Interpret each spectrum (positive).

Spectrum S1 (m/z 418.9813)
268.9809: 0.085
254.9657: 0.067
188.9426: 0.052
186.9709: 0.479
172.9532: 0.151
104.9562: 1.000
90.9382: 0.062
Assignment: Likely inorganic or metal-containing ion. Confidence 0.80. RT = 9.4 min

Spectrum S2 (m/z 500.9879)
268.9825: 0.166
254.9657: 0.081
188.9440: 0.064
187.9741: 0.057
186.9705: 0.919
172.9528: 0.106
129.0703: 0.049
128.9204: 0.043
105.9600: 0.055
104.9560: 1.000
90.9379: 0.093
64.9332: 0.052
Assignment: Likely inorganic or metal-containing ion. Confidence 0.80. RT = 9.5 min

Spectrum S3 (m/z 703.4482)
701.4232: 0.088
664.4580: 0.053
663.4540: 0.397
620.5322: 0.057
619.5405: 0.049
608.3967: 0.072
607.3926: 0.592 = C38H56O4P+ (C4H9NaO lost)
551.3268: 1.000
519.2501: 0.052
496.2617: 0.166
495.2649: 0.854
439.1969: 0.166
104.9545: 0.064
Assignment: Ion formula probably C42H65NaO5P+. Confidence 0.87. RT = 8.4 min

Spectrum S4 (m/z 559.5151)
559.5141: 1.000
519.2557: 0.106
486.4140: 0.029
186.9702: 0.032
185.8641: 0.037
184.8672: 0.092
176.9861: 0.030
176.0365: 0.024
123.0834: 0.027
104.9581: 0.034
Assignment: Likely inorganic or metal-containing ion. Confidence 0.80. RT = 9.1 min

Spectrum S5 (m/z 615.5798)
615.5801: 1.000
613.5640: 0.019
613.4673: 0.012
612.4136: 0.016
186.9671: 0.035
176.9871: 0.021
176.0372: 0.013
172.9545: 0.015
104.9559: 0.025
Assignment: Likely inorganic or metal-containing ion. Confidence 0.80. RT = 8.8 min

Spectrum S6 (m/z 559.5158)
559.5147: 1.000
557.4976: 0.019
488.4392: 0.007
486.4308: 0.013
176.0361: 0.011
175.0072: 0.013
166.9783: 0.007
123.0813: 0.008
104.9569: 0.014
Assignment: Likely inorganic or metal-containing ion. A better scan would help confirm this. Confidence 0.78. RT = 8.5 min

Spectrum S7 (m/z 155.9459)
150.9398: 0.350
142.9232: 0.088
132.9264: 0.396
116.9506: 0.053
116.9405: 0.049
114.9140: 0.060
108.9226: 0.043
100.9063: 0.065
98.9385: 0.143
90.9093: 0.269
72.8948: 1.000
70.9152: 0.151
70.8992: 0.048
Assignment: Likely inorganic or metal-containing ion. Confidence 0.80. RT = 9.5 min

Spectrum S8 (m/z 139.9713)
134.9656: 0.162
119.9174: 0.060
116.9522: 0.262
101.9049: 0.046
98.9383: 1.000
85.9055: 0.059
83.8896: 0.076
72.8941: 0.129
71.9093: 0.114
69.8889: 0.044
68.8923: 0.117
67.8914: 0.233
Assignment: Likely inorganic or metal-containing ion. Confidence 0.80. RT = 9.7 min

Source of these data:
Source: Paenibacillus
Mass spectrometer: impact HD
Material: bacterial culture extract
Time: 96 h
Medium: Nutrient Broth
Treatment: coffee extract
Data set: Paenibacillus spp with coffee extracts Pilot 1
Tags: Paenibacillus, Coffee
